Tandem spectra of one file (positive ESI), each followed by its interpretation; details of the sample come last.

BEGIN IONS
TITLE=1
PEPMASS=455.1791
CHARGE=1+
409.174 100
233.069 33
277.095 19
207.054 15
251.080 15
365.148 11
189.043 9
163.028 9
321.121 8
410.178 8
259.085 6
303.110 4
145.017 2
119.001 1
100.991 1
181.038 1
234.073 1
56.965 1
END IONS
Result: Reads as metal adduct ion. Elutes at 2.4 min.

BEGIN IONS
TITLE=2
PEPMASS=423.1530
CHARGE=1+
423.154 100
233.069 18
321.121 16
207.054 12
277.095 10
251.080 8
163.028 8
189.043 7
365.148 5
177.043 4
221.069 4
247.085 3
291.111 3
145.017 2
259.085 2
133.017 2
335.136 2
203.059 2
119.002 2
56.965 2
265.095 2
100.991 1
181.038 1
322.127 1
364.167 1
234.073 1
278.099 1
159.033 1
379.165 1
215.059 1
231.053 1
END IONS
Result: Reads as metal adduct ion. Elutes at 2.4 min.

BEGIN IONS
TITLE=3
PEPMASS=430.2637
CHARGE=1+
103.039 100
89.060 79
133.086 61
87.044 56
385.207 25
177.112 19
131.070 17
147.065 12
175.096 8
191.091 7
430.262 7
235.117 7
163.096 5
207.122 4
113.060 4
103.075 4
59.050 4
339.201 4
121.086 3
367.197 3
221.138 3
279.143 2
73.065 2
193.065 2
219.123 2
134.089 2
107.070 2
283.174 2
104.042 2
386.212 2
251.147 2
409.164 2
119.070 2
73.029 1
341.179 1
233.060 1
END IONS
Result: Tentatively CCOC(=O)COCCOCCOCCOCCOCCOCCOCCO (C18H36O10, [M+NH4]+). Elutes at 2.4 min.
Annotated peaks: m/z 59.050 C3H7O+; m/z 87.044 C4H7O2+; m/z 89.060 C4H9O2+; m/z 103.039 C4H7O3+; m/z 103.075 C5H11O2+; m/z 113.060 C6H9O2+; m/z 131.070 C6H11O3+; m/z 147.065 C6H11O4+; m/z 163.096 C7H15O4+; m/z 175.096 C8H15O4+; m/z 177.112 C8H17O4+; m/z 191.091 C8H15O5+; m/z 207.122 C9H19O5+; m/z 235.117 C10H19O6+ (C8H21NO4 lost); m/z 339.201 C15H31O8+ (C3H9NO2 lost); m/z 385.207 C16H33O10+ (C2H7N lost); m/z 430.262 precursor
Ranked candidates for C18H36O10 [M+NH4]+: CCOC(=O)COCCOCCOCCOCCOCCOCCOCCO (0.68); COC(=O)CCOCCOCCOCCOCCOCCOCCOCCO (0.05); none of these (0.27)

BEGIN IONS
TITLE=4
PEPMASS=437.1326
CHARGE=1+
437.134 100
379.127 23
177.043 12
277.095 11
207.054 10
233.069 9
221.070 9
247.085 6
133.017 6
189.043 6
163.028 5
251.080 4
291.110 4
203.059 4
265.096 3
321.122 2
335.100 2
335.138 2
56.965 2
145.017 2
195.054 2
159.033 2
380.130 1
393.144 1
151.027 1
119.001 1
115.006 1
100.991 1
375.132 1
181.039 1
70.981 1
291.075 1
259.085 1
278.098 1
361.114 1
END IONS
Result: Reads as metal adduct ion. Elutes at 2.4 min.

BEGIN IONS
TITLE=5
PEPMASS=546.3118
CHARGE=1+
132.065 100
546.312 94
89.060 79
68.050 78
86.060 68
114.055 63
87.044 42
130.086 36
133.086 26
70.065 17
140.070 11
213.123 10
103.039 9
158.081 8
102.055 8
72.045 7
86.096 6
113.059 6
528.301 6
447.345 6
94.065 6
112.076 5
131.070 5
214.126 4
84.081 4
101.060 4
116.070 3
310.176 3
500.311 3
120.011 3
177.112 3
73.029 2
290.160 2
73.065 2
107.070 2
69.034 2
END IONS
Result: Best ion formula, uncertain: C24H44N5O9+. The call may need more than this one scan. Elutes at 2.5 min.
Annotated peaks: m/z 68.050 C4H6N+; m/z 70.065 C4H8N+; m/z 72.045 C3H6NO+; m/z 86.060 C4H8NO+; m/z 86.096 C5H12N+; m/z 87.044 C4H7O2+; m/z 89.060 C4H9O2+; m/z 94.065 C6H8N+; m/z 102.055 C4H8NO2+; m/z 103.039 C4H7O3+; m/z 112.076 C6H10NO+; m/z 113.059 C6H9O2+; m/z 114.055 C5H8NO2+; m/z 130.086 C6H12NO2+; m/z 131.070 C6H11O3+; m/z 132.065 C5H10NO3+; m/z 140.070 C7H10NO2+; m/z 158.081 C7H12NO3+; m/z 213.123 C10H17N2O3+; m/z 528.301 C24H42N5O8+ (H2O lost); m/z 546.312 precursor

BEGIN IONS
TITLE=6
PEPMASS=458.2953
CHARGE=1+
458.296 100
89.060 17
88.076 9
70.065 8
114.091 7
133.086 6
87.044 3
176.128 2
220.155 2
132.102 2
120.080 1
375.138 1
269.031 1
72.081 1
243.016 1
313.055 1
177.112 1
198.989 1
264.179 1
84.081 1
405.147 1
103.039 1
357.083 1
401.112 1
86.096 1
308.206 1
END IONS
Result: Best ion formula, uncertain: C20H44NO10+. Elutes at 2.5 min.
Annotated peaks: m/z 70.065 C4H8N+; m/z 72.081 C4H10N+; m/z 84.081 C5H10N+; m/z 87.044 C4H7O2+; m/z 88.076 C4H10NO+; m/z 89.060 C4H9O2+; m/z 103.039 C4H7O3+; m/z 114.091 C6H12NO+; m/z 120.080 C8H10N+; m/z 132.102 C6H14NO2+; m/z 176.128 C8H18NO3+; m/z 177.112 C8H17O4+; m/z 220.155 C10H22NO4+; m/z 264.179 C12H26NO5+ (C8H18O5 lost); m/z 458.296 precursor
Ranked candidates for C20H43NO10 [M+H]+: NCCOCCOCCOCCOCCOCCOCCOCCOCCOCCO (0.11); OCCOCCOCCOCCNCCOCCOCCOCCOCCOCCO (0.07); none of these (0.82)

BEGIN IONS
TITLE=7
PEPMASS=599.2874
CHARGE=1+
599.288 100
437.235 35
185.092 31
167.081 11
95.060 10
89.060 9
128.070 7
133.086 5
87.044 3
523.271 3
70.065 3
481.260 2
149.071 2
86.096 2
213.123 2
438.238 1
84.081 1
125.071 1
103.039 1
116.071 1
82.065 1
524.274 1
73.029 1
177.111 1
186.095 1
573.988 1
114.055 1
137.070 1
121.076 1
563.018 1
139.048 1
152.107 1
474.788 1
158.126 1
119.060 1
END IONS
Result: The ion is C24H48NaO15+. Another ion of the same compound would help confirm this. Elutes at 2.5 min.

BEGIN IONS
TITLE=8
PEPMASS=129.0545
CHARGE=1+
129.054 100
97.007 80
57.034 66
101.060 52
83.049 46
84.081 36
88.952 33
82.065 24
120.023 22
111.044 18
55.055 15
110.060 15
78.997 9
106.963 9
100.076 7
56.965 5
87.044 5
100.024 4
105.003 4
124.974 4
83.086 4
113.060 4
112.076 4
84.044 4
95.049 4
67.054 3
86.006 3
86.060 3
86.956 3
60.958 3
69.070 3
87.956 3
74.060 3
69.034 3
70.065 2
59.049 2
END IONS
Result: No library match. No formula scored well. Mass differences fit H2O to 111.044, CO to 101.060, CH2O2 to 83.049, C2H2O3 to 55.055. By mass alone: 111.044 C6H7O2+, 101.060 C5H9O2+, 87.044 C4H7O2+, 83.049 C5H7O+, 57.034 C3H5O+, 55.055 C4H7+. Elutes at 2.5 min.

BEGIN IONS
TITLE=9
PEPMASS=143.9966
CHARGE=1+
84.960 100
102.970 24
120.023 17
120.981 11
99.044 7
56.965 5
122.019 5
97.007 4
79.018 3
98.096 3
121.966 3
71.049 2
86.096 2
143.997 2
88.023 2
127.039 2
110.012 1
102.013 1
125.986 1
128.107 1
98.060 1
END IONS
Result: Reads as inorganic or metal-containing ion. Elutes at 2.5 min.

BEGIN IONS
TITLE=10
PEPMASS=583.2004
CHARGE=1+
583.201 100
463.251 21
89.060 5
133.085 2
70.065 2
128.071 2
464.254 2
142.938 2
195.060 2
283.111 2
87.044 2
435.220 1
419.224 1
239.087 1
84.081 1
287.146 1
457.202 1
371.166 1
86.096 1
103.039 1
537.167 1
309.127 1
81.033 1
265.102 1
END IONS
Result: Best ion formula, uncertain: C23H36KN4O11+. Another ion of the same compound would help confirm this. Elutes at 2.5 min.

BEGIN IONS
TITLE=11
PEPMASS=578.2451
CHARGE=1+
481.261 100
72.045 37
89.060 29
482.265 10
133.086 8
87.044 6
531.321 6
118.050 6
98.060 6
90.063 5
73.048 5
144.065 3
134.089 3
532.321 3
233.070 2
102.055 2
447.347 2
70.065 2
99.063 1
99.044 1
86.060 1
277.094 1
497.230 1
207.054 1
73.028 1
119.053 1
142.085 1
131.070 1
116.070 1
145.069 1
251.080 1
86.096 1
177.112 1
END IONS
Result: Best ion formula, uncertain: C20H45NNaO14S+. Another ion of the same compound would help confirm this. Elutes at 2.5 min.
Annotated peaks: m/z 72.045 C3H6NO+; m/z 87.044 C4H7O2+; m/z 89.060 C4H9O2+; m/z 98.060 C5H8NO+; m/z 118.050 C4H8NO3+; m/z 481.261 C20H42NaO11+ (H3NO3S lost)

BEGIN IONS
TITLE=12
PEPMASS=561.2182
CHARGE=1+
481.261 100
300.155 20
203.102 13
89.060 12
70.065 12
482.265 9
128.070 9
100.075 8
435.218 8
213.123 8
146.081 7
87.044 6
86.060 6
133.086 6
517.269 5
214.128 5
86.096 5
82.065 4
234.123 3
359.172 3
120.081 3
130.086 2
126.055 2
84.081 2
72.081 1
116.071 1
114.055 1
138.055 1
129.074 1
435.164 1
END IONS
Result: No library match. No formula scored well. Mass differences fit SO3 to 481.261. By mass alone: 146.081 C6H12NO3+, 128.070 C6H10NO2+, 100.075 C5H10NO+, 89.060 C4H9O2+, 87.044 C4H7O2+, 86.060 C4H8NO+, 70.065 C4H8N+. Elutes at 2.5 min.

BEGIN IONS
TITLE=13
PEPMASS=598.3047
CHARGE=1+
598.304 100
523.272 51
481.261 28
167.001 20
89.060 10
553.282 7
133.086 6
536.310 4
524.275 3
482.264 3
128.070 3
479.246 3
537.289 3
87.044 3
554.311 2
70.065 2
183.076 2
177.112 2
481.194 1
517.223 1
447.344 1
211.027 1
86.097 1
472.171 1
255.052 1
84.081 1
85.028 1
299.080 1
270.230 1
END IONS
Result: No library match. No formula scored well. Mass differences fit CH3NO to 553.282, C2H5NO2 to 523.272. By mass alone: 128.070 C6H10NO2+, 89.060 C4H9O2+. Elutes at 2.5 min.

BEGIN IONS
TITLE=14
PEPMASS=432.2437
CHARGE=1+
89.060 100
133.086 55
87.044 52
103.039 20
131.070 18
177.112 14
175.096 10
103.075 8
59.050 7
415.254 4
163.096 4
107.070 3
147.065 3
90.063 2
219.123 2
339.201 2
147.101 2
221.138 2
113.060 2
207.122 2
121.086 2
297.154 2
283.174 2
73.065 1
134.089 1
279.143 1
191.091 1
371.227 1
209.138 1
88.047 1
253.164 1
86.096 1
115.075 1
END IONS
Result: Best ion formula, uncertain: C17H38NO11+. Elutes at 2.5 min.
Annotated peaks: m/z 59.050 C3H7O+; m/z 87.044 C4H7O2+; m/z 89.060 C4H9O2+; m/z 103.039 C4H7O3+; m/z 103.075 C5H11O2+; m/z 131.070 C6H11O3+; m/z 175.096 C8H15O4+; m/z 177.112 C8H17O4+
Ranked candidates for C17H34O11 [M+NH4]+: O=C(O)OCCOCCOCCOCCOCCOCCOCCOCCO (0.49); none of these (0.51)

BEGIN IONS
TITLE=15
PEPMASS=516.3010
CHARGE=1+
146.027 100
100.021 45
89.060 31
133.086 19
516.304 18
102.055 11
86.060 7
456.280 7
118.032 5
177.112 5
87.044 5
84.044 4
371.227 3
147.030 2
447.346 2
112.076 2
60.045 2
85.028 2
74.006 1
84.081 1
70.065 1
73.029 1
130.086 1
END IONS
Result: Best ion formula, uncertain: C23H42N5O8+. A better scan would help confirm this. Much of the strong signal is not assigned to this ion. Elutes at 2.5 min.

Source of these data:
Organism: Homo sapiens
Acquired on: Q Exactive
Study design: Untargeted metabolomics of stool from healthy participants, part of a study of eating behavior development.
Sample: method: C18 RP-UHPLC, Q Exactive, positive mode; extract: ethanol-water (9:1); clinical group: healthy; material: stool
Study: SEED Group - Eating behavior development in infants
Tags: Metabolomics
MassIVE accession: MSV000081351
